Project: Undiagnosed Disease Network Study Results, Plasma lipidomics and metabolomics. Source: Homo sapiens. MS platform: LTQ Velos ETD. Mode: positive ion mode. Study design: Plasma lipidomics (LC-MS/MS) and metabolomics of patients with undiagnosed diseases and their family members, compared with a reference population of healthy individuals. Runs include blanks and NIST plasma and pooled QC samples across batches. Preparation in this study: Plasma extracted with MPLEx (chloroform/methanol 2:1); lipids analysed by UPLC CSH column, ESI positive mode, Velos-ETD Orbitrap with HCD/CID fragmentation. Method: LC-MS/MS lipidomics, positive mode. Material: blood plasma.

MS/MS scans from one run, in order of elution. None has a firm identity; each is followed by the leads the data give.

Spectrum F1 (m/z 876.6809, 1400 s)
> 60 % at m/z 184.060 [C8H10NO4+].
25–60 % at m/z 816.688.
5–25 % at m/z 817.674 [C50H92NO5P+•].
≤ 5 % at m/z 528.358, 815.694, 693.675.
Call: A weak lead: PC O-44:6, C52H94NO7P, [M+H]+. A better scan would help confirm this. Estimated probability 0.66.

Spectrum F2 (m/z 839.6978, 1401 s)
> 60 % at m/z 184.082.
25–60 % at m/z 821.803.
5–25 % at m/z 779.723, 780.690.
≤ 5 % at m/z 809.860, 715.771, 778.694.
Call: Ion formula probably C49H96N2O6P+. A better scan would help confirm this.

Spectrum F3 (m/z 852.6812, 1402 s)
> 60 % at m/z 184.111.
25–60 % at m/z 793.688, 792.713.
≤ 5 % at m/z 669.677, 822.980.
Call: Ion formula probably C50H95NO7P+. A better scan would help confirm this.
